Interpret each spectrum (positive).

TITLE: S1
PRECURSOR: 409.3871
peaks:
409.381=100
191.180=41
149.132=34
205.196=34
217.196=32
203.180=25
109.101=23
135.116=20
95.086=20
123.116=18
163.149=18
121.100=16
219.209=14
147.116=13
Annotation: Ion formula C30H49+; adduct and structure open. This scan alone may not settle the call. (p = 0.93). It comes off at 908 s.
Annotated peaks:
95.086 C7H11+
109.101 C8H13+
121.100 C9H13+
123.116 C9H15+
135.116 C10H15+
147.116 C11H15+
149.132 C11H17+
163.149 C12H19+
191.180 C14H23+
203.180 C15H23+
205.196 C15H25+
217.196 C16H25+
219.209 C16H27+
409.381 precursor

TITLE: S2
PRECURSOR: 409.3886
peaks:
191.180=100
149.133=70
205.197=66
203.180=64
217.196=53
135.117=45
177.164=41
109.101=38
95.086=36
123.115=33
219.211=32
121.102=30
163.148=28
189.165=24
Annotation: The ion at 205.197 would be the monomer if this is a proton-bound dimer. Low-mass fragments fit 149.133 C11H17+, 135.117 C10H15+, 121.102 C9H13+, 95.086 C7H11+. It comes off at 911 s.

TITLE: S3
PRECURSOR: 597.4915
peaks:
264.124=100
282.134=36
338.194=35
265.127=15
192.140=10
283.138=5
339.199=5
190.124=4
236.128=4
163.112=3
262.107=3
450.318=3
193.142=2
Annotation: Ranked ion formulas (unconfirmed): C33H65N4O5+ 0.16. It comes off at 912 s.

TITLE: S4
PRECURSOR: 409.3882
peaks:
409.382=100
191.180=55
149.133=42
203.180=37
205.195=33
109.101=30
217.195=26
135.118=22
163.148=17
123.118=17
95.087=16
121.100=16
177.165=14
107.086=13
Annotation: The ion at 205.195 would be the monomer if this is a proton-bound dimer. Low-mass fragments fit 135.118 C10H15+, 123.118 C9H15+, 107.086 C8H11+, 95.087 C7H11+. It comes off at 912 s.

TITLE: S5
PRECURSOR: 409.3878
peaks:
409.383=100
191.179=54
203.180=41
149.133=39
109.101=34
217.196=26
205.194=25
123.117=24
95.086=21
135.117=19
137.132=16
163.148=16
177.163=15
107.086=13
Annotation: Best ion formula, uncertain: C30H49+. This scan alone may not settle the call. (p = 0.77). It comes off at 913 s.
Annotated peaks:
95.086 C7H11+
107.086 C8H11+
109.101 C8H13+
123.117 C9H15+
135.117 C10H15+
137.132 C10H17+
149.133 C11H17+
163.148 C12H19+
177.163 C13H21+
191.179 C14H23+
203.180 C15H23+
205.194 C15H25+
217.196 C16H25+
409.383 precursor

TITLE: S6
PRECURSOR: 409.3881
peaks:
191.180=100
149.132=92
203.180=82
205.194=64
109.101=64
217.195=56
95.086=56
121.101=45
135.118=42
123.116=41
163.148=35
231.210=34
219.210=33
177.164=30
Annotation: Low-mass fragments fit 163.148 C12H19+, 135.118 C10H15+, 95.086 C7H11+. It comes off at 915 s.

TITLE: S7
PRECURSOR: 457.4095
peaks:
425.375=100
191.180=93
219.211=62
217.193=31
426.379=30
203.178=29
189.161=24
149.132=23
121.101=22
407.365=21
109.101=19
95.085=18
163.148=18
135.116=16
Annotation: Ranked ion formulas (unconfirmed): C25H53N4O3+ 0.68. If right, neutral C25H52N4O3, [M+H]+. Under C25H53N4O3+: main product ions: 219.211 C16H27+, 203.178 C15H23+, 191.180 C14H23+, 163.148 C12H19+, 149.132 C11H17+, 135.116 C10H15+, 121.101 C9H13+, 109.101 C8H13+, 95.085 C7H11+. It comes off at 915 s.

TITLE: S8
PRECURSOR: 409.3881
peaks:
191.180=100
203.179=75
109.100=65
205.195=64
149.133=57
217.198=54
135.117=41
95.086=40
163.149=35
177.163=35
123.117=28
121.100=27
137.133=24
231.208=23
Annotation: The ion at 205.195 would be the monomer if this is a proton-bound dimer. Low-mass fragments fit 163.149 C12H19+, 149.133 C11H17+, 137.133 C10H17+, 135.117 C10H15+. It comes off at 920 s.

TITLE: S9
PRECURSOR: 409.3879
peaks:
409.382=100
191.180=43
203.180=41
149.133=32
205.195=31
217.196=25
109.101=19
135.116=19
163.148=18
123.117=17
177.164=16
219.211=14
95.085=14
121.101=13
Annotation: Best ion formula, uncertain: C30H49+. This scan alone may not settle the call. (p = 0.86). It comes off at 921 s.
Annotated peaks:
95.085 C7H11+
109.101 C8H13+
121.101 C9H13+
123.117 C9H15+
135.116 C10H15+
149.133 C11H17+
163.148 C12H19+
177.164 C13H21+
191.180 C14H23+
203.180 C15H23+
205.195 C15H25+
217.196 C16H25+
219.211 C16H27+
409.382 precursor

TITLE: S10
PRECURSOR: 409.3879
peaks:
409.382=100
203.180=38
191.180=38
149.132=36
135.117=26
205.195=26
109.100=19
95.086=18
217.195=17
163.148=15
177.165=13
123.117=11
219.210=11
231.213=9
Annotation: Best ion formula, uncertain: C30H49+. This scan alone may not settle the call. (p = 0.75). It comes off at 921 s.
Annotated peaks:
95.086 C7H11+
109.100 C8H13+
123.117 C9H15+
135.117 C10H15+
149.132 C11H17+
163.148 C12H19+
177.165 C13H21+
191.180 C14H23+
203.180 C15H23+
205.195 C15H25+
217.195 C16H25+
219.210 C16H27+
231.213 C17H27+
409.382 precursor

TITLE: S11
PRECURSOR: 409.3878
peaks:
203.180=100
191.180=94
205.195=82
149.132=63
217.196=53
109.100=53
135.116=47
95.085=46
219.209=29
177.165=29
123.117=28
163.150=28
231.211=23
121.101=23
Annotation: Best ion formula, uncertain: C30H49+. This scan alone may not settle the call. (p = 0.74). It comes off at 922 s.
Annotated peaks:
95.085 C7H11+
109.100 C8H13+
121.101 C9H13+
123.117 C9H15+
135.116 C10H15+
149.132 C11H17+
163.150 C12H19+
177.165 C13H21+
191.180 C14H23+
203.180 C15H23+
205.195 C15H25+
217.196 C16H25+
219.209 C16H27+
231.211 C17H27+

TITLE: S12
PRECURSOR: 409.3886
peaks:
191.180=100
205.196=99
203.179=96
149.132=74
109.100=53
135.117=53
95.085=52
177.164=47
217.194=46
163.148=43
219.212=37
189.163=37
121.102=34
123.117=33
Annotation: The ion at 205.196 would be the monomer if this is a proton-bound dimer. Low-mass fragments fit 135.117 C10H15+, 123.117 C9H15+, 121.102 C9H13+. It comes off at 923 s.

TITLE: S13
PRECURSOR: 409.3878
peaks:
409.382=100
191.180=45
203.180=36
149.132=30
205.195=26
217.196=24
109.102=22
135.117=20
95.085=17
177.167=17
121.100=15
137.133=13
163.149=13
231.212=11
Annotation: Best ion formula, uncertain: C30H49+. This scan alone may not settle the call. (p = 0.67). It comes off at 924 s.
Annotated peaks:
95.085 C7H11+
109.102 C8H13+
121.100 C9H13+
135.117 C10H15+
137.133 C10H17+
149.132 C11H17+
163.149 C12H19+
191.180 C14H23+
203.180 C15H23+
205.195 C15H25+
217.196 C16H25+
231.212 C17H27+
409.382 precursor

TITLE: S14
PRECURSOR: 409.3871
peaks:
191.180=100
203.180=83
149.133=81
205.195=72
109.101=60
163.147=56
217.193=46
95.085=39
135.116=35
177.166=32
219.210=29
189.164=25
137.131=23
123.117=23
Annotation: Best ion formula, uncertain: C30H49+. This scan alone may not settle the call. (p = 0.84). It comes off at 924 s.
Annotated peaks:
95.085 C7H11+
109.101 C8H13+
123.117 C9H15+
135.116 C10H15+
137.131 C10H17+
149.133 C11H17+
163.147 C12H19+
189.164 C14H21+
191.180 C14H23+
203.180 C15H23+
205.195 C15H25+
217.193 C16H25+
219.210 C16H27+

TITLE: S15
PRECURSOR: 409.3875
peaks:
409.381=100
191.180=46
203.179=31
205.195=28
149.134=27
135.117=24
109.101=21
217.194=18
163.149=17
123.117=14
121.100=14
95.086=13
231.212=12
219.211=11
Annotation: Best ion formula, uncertain: C30H49+. This scan alone may not settle the call. (p = 0.84). It comes off at 925 s.
Annotated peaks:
95.086 C7H11+
109.101 C8H13+
121.100 C9H13+
123.117 C9H15+
135.117 C10H15+
149.134 C11H17+
163.149 C12H19+
191.180 C14H23+
203.179 C15H23+
205.195 C15H25+
217.194 C16H25+
219.211 C16H27+
231.212 C17H27+
409.381 precursor

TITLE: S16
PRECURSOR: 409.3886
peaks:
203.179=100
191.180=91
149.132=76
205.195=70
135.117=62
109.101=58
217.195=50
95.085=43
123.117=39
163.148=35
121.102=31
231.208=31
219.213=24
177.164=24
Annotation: Low-mass fragments fit 135.117 C10H15+, 121.102 C9H13+. It comes off at 927 s.

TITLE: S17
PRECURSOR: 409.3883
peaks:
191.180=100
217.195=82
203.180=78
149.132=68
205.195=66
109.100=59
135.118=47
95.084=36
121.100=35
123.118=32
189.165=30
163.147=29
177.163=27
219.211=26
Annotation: Low-mass fragments fit 135.118 C10H15+, 123.118 C9H15+. It comes off at 927 s.

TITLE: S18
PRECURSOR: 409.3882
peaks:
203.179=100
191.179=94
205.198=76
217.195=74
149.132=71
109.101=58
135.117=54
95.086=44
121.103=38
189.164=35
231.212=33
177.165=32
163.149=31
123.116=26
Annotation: The ion at 205.198 would be the monomer if this is a proton-bound dimer. Low-mass fragments fit 163.149 C12H19+, 135.117 C10H15+, 121.103 C9H13+, 95.086 C7H11+. It comes off at 928 s.

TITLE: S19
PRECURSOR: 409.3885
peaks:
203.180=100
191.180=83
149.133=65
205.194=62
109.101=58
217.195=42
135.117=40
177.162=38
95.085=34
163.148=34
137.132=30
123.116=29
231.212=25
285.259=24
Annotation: Low-mass fragments fit 149.133 C11H17+, 135.117 C10H15+. It comes off at 930 s.

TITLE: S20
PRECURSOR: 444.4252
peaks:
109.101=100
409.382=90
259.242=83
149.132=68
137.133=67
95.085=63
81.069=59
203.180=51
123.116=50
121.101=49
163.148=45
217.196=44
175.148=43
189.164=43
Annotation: Ion C30H54NO+, likely [M+NH4]+ of C30H50O; structure open. This scan alone may not settle the call. (p = 0.72). It comes off at 930 s.
Annotated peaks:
81.069 C6H9+
95.085 C7H11+
109.101 C8H13+
121.101 C9H13+
123.116 C9H15+
137.133 C10H17+
149.132 C11H17+
163.148 C12H19+
175.148 C13H19+
189.164 C14H21+
203.180 C15H23+
217.196 C16H25+
259.242 C19H31+
409.382 C30H49+ loss of H2O + NH3

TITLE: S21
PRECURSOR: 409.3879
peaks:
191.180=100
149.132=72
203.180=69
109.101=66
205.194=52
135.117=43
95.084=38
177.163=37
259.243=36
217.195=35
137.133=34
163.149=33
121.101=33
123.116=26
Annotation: Ion formula C30H49+; adduct and structure open. This scan alone may not settle the call. (p = 0.98). It comes off at 931 s.
Annotated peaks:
95.084 C7H11+
109.101 C8H13+
121.101 C9H13+
123.116 C9H15+
135.117 C10H15+
137.133 C10H17+
149.132 C11H17+
163.149 C12H19+
177.163 C13H21+
191.180 C14H23+
203.180 C15H23+
205.194 C15H25+
217.195 C16H25+
259.243 C19H31+

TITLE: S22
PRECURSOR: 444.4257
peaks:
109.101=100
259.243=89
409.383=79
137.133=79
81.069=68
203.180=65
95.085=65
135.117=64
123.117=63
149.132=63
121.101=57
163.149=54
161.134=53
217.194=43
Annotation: Low-mass fragments fit 163.149 C12H19+, 137.133 C10H17+, 135.117 C10H15+, 123.117 C9H15+. It comes off at 934 s.

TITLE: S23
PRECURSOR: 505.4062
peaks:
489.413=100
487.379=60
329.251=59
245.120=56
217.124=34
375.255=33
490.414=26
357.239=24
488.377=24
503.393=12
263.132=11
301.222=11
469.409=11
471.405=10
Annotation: Precursor loses NH3 to 488.377. Ranked ion formulas (unconfirmed): C29H53N4O3+ 0.19. It comes off at 936 s.

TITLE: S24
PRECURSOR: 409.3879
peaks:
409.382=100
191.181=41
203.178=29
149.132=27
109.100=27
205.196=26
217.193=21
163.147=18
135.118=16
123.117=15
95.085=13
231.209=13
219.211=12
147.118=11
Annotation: Ion formula C30H49+; adduct and structure open. This scan alone may not settle the call. (p = 0.96). It comes off at 937 s.
Annotated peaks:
95.085 C7H11+
109.100 C8H13+
123.117 C9H15+
135.118 C10H15+
147.118 C11H15+
149.132 C11H17+
163.147 C12H19+
203.178 C15H23+
205.196 C15H25+
217.193 C16H25+
219.211 C16H27+
231.209 C17H27+
409.382 precursor

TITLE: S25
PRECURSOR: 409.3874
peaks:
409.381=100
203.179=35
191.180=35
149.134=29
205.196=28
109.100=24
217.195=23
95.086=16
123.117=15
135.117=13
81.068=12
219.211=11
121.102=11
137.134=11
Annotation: Ion formula C30H49+; adduct and structure open. This scan alone may not settle the call. (p = 0.91). It comes off at 938 s.
Annotated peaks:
81.068 C6H9+
95.086 C7H11+
109.100 C8H13+
121.102 C9H13+
123.117 C9H15+
135.117 C10H15+
137.134 C10H17+
191.180 C14H23+
203.179 C15H23+
205.196 C15H25+
217.195 C16H25+
219.211 C16H27+
409.381 precursor

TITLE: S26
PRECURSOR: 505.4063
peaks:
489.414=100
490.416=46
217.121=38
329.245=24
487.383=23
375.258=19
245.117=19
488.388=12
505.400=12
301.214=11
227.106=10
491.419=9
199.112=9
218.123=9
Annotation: No annotation. It comes off at 939 s.

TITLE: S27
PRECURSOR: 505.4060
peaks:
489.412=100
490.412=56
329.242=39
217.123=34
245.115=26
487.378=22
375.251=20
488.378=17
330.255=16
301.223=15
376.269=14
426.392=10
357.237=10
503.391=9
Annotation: Precursor loses NH3 to 488.378. It comes off at 939 s.

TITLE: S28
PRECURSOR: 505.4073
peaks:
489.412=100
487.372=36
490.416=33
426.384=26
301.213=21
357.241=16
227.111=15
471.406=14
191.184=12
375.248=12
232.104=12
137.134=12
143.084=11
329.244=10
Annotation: Low-mass fragments fit 137.134 C10H17+. It comes off at 943 s.

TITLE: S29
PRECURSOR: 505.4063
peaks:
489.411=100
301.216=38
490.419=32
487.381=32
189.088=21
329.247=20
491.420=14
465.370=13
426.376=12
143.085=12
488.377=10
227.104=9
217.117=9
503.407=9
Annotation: Precursor loses NH3 to 488.377. It comes off at 944 s.

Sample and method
Organism: Euphorbia abdelkuri
Mass spectrometer: Maxis II q-TOF
Preparation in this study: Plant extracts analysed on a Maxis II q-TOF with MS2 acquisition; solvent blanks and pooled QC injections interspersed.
Data set: Various plant parts
Accession: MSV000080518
